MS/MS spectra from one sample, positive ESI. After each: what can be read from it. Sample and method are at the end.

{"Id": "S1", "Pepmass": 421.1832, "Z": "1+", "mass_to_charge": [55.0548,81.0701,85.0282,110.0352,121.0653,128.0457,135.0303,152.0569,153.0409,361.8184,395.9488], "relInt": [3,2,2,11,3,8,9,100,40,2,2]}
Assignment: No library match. Tentative formulas, best first: C18H25N6O6+ 0.50. Low-mass fragments fit 135.0303 C5H3N4O+, 110.0352 C4H4N3O+. tR 1.5 min.

{"Id": "S2", "Pepmass": 497.4566, "Z": "1+", "mass_to_charge": [53.0028,55.0551,57.0708,58.0738,59.0496,71.0862,83.0495,85.1015,96.9649,101.0600,111.0447,121.1432,129.0551,170.8632,187.8443,322.0880], "relInt": [12,46,100,5,10,56,13,27,5,35,6,5,8,6,6,6], "annotation": ["C3HO+","C4H7+","C4H9+","","C3H7O+","C5H11+","C5H7O+","C6H13+","","C5H9O2+","C6H7O2+","","C6H9O3+","","",""]}
Assignment: Tentative composition C31H61O4+. Class: Fatty Acyls. tR 1.4 min.

{"Id": "S3", "Pepmass": 121.0652, "Z": "1+", "mass_to_charge": [50.0156,51.0234,53.0395,54.0424,55.0183,56.9657,65.0394,77.0393,79.0181,79.0544,80.0502,81.0341,81.0703,88.0238,91.0549,92.0582,93.0705,94.0420,94.0736,95.0498,96.0447,96.0529,102.0465,103.0548,104.0581,105.0452,106.0483,121.0652], "relInt": [4,11,49,4,5,100,11,13,5,5,11,7,3,14,65,10,34,7,5,69,5,9,4,67,13,23,3,68], "annotation": ["","C4H3+ (C4H6O lost)","C4H5+ (C4H4O lost)","","C3H3O+ (C5H6 lost)","","C5H5+ (C3H4O lost)","C6H5+ (C2H4O lost)","C5H3O+ (C3H6 lost)","C6H7+ (C2H2O lost)","","C5H5O+ (C3H4 lost)","","","C7H7+ (CH2O lost)","","C7H9+ (CO lost)","","","C6H7O+ (C2H2 lost)","","","","C8H7+ (H2O lost)","","","","C8H9O+ precursor"]}
Assignment: Ion formula C8H9O+; adduct and structure open. A better scan would help confirm this. tR 1.5 min.

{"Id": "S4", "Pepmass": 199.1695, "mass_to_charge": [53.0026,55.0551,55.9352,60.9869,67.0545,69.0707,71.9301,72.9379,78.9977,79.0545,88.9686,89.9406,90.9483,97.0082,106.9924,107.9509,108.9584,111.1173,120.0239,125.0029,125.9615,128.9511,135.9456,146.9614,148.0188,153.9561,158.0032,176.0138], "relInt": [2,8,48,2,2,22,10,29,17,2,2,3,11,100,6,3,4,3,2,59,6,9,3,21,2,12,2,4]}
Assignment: Tentative composition C12H23O2+. The call may need more than this one scan. Some main peaks are unassigned, so the spectrum may be mixed. tR 1.3 min.

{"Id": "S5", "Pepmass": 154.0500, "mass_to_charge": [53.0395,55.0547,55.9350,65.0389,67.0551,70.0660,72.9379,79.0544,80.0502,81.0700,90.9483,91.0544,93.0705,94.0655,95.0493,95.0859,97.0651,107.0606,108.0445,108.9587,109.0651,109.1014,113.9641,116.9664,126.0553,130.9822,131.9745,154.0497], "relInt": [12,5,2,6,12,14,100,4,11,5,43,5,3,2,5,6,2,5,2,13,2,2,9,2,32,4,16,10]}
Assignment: Tentative composition C7H8NO3+. The call may need more than this one scan. Some main peaks are unassigned, so the spectrum may be mixed. tR 1.3 min.

{"Id": "S6", "Pepmass": 172.1082, "Z": "1+", "mass_to_charge": [55.0551,65.0393,67.0550,68.0501,69.0707,70.0659,71.0499,71.0692,71.9301,72.0564,72.9378,78.9977,89.9405,90.9483,94.0658,95.0498,95.0610,97.0082,107.9509,109.0766,112.0761,113.0715,125.9614,130.0865,148.9771,154.0977,155.0814,172.1082], "relInt": [2,3,16,2,2,100,5,2,9,3,5,2,2,2,5,4,6,11,3,1,4,3,7,20,5,8,2,40], "annotation": ["","","C5H7+","","","C4H8N+","C4H7O+","","","","","","","","C6H8N+ (CH6N2O2 lost)","C6H7O+ (CH7N3O lost)","C5H7N2+ (C2H7NO2 lost)","","","","","","","C6H12NO2+ (CH2N2 lost)","","C7H12N3O+ (H2O lost)","","C7H14N3O2+ precursor"]}
Assignment: C7H14N3O2+; most likely C7H13N3O2 as [M+H]+. No structure assigned. Class: Pyrrolidines. tR 1.4 min.
Chance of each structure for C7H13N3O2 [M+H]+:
- 2-(1-carbamimidoylpyrrolidin-2-yl)acetic acid, N=C(N)N1CCCC1CC(=O)O, p=45%
- something else, p=55%

{"Id": "S7", "Pepmass": 252.0728, "Z": "1+", "mass_to_charge": [55.0548,56.9653,59.0498,67.0546,79.0545,81.0701,91.0546,93.0704,94.0406,95.0858,97.0079,104.1073,105.0697,119.0356,121.0511,135.0667,136.0621,137.0459,148.0189,148.0625,160.0621,162.0777,174.9639,188.0573,192.0518,212.0547,217.1382,228.1998], "relInt": [7,9,8,24,29,26,28,10,22,10,28,6,9,44,32,30,55,27,7,11,9,100,6,25,30,6,8,7], "annotation": ["C4H7+","","C3H7O+","C5H7+","C6H7+","C6H9+","","","C4H4N3+","","","","","C5H3N4+","C5H5N4+","C6H7N4+","C5H6N5+","C5H5N4O+","","C6H6N5+","C7H6N5+ (C2H4O4 lost)","C7H8N5+ (C2H2O4 lost)","","C8H6N5O+ (CH2O2 + H2O lost)","C7H6N5O2+ (C2H4O2 lost)","","",""]}
Assignment: Tentative composition C9H10N5O4+. The call may need more than this one scan. tR 1.4 min.
Chance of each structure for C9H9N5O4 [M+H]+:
- 2-(9H-purin-6-ylamino)butanedioic acid, O=C(O)CC(Nc1ncnc2[nH]cnc12)C(=O)O, p=30%
- something else, p=70%

{"Id": "S8", "Pepmass": 210.0763, "Z": "1+", "mass_to_charge": [53.0390,55.0548,56.9653,65.0390,67.0551,79.0546,81.9635,84.0704,84.9600,91.0546,93.0704,94.0657,95.0495,96.0452,102.9707,105.0341,105.0701,106.0655,121.1020,122.0604,123.0682,138.0553,150.0553,151.0581,164.0710,168.0661,192.0660,210.0770], "relInt": [9,3,2,8,30,7,2,2,7,3,3,42,4,3,2,3,3,10,2,22,11,9,100,2,3,8,9,8], "annotation": ["C4H5+","","","C5H5+","C5H7+","C6H7+","","","","","","C6H8N+","C6H7O+","","","","","C7H8N+","","C7H8NO+ (C3H4O3 lost)","C7H9NO+•","C7H8NO2+ (C3H4O2 lost)","C8H8NO2+ (C2H4O2 lost)","","","C8H10NO3+ (C2H2O lost)","C10H10NO3+ (H2O lost)","C10H12NO4+ precursor"]}
Assignment: C10H12NO4+; most likely C10H11NO4 as [M+H]+. No structure assigned. Class: Pyridines and derivatives. tR 1.5 min.
Chance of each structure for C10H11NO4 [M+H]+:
- (4-formyl-5-hydroxy-6-methyl-3-pyridinyl)methyl acetate, CC(=O)OCc1cnc(C)c(O)c1C=O (in silico), p=17%
- 3-(4-formyl-5-hydroxy-6-methyl-3-pyridinyl)propanoic acid, Cc1ncc(CCC(=O)O)c(C=O)c1O, p=5%
- something else, p=78%

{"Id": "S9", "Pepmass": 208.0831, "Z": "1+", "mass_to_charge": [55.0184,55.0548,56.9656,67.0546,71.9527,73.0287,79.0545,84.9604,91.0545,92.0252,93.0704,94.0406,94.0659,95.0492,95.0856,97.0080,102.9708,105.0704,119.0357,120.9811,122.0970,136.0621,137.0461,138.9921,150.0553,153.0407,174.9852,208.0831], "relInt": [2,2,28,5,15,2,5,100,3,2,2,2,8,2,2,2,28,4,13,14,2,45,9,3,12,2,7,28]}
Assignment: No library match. Formula: undetermined. Low-mass fragments fit 137.0461 C5H5N4O+, 136.0621 C5H6N5+, 119.0357 C5H3N4+, 67.0546 C5H7+. Possible markers: 136.0621 (protonated adenine). tR 1.3 min.

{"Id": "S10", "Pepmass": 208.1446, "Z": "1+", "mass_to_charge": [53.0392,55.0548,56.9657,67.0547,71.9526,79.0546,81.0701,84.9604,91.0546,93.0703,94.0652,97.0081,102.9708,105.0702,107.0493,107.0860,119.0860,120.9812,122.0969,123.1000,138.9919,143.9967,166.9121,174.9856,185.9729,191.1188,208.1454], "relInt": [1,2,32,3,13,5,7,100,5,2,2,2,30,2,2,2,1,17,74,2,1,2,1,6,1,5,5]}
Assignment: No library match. Formula: undetermined. Low-mass fragments fit 122.0969 C8H12N+, 91.0546 C7H7+, 81.0701 C6H9+. tR 1.4 min.

{"Id": "S11", "Pepmass": 244.1293, "Z": "1+", "mass_to_charge": [55.0551,55.9350,56.0504,57.0579,57.0701,61.9318,69.0703,70.0656,72.0815,72.9376,84.0450,86.0967,87.0445,91.0544,118.0862,129.1029,183.1132,233.2725], "relInt": [33,6,29,4,4,3,4,5,100,6,99,16,4,7,4,5,5,4], "annotation": ["C4H7+","","C3H6N+","","C4H9+","","C5H9+","C4H8N+","C4H10N+","","C4H6NO+","C5H12N+","","C7H7+","C5H12NO2+","C6H13N2O+","C9H15N2O2+ (CH3NO2 lost)",""]}
Assignment: Tentative composition C10H18N3O4+. The call may need more than this one scan. tR 1.6 min.
Chance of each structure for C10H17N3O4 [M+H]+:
- Pro-Gln, NC(=O)CCC(NC(=O)C1CCCN1)C(=O)O, p=11%
- something else, p=89%

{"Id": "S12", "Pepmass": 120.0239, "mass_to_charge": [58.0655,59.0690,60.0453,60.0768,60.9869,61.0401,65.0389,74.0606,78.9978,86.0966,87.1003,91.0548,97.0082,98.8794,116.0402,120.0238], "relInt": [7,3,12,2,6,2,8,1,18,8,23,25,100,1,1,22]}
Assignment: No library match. Formula: undetermined. tR 1.3 min.

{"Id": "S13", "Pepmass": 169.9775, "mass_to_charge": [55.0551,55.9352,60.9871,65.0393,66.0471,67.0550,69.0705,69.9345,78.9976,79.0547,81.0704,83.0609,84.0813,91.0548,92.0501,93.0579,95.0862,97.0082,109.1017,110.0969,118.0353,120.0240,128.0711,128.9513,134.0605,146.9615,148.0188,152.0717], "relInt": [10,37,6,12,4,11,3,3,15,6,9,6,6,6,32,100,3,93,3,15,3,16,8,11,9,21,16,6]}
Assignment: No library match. Formula: undetermined. tR 1.3 min.

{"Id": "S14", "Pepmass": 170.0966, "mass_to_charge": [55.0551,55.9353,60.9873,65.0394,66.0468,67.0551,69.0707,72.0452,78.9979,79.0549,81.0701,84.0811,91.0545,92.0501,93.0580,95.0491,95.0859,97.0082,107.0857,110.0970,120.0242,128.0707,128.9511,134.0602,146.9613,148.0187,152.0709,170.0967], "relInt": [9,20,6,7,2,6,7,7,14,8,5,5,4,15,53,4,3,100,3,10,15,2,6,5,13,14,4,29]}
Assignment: Ion formula C12H12N+; adduct and structure open. tR 1.3 min.

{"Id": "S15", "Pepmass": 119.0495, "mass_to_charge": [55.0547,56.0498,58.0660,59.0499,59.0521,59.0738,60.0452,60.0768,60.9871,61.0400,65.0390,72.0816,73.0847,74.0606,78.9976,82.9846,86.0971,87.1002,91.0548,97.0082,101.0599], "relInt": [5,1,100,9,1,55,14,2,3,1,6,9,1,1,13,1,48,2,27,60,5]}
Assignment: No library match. Formula: undetermined. Mass differences fit CO to 91.0548. Low-mass fragments fit 91.0548 C7H7+, 65.0390 C5H5+, 55.0547 C4H7+. Possible markers: 91.0548 (benzyl or tropylium). tR 1.4 min.

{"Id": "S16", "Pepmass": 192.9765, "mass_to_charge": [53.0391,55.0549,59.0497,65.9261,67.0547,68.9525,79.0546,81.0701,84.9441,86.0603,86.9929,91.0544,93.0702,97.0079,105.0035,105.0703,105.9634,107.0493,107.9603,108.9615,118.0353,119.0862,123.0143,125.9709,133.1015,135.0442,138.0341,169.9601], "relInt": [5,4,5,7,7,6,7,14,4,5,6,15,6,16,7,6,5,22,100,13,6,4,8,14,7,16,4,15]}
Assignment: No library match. Formula: undetermined. tR 1.3 min.

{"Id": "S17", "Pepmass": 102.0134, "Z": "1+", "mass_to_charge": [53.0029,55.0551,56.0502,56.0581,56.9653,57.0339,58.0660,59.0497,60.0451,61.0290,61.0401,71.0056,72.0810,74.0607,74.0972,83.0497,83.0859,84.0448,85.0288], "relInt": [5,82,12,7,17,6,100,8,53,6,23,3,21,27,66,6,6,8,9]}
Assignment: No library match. Formula: undetermined. Low-mass fragments fit 57.0339 C3H5O+. tR 1.5 min.

{"Id": "S18", "Pepmass": 227.1389, "mass_to_charge": [55.0547,55.9353,56.9427,57.0705,67.0546,69.0702,70.0655,72.9379,79.0545,81.0706,82.0653,84.0815,85.0844,87.0444,90.9483,91.0544,93.0702,95.0856,108.9584,109.1014,123.9454,131.9747,136.9532,146.9614,153.9550,163.9407,181.9514,227.1402], "relInt": [4,19,5,2,5,4,4,13,5,6,5,100,4,1,13,3,2,3,4,1,4,2,4,4,2,2,5,1], "annotation": ["","","","","C5H7+","","","","C6H7+","C6H9+","C5H8N+","C5H10N+","","","","","","","","","","","","","","","","C11H19N2O3+ precursor"]}
Assignment: C11H19N2O3+; most likely C11H18N2O3 as [M+H]+. No structure assigned. Class: Carboxylic acids and derivatives. tR 1.3 min.

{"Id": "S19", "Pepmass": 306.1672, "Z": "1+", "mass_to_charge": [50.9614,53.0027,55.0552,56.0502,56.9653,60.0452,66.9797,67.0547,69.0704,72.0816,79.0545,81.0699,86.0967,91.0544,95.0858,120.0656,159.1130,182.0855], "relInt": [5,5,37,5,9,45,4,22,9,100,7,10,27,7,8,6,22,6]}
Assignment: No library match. Formula: undetermined. Low-mass fragments fit 159.1130 C7H15N2O2+, 120.0656 C4H10NO3+, 95.0858 C7H11+, 91.0544 C7H7+, 86.0967 C5H12N+, 81.0699 C6H9+, 79.0545 C6H7+, 69.0704 C5H9+, 67.0547 C5H7+. Possible markers: 86.0967 (leucine or isoleucine immonium). tR 1.4 min.

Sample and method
Mass spectrometer: Thermo-Fisher Q-Orbitrap MS/MS
Preparation in this study: UHPLC-Q-Exactive Orbitrap MS/MS of Chinese medicine extracts.
Project: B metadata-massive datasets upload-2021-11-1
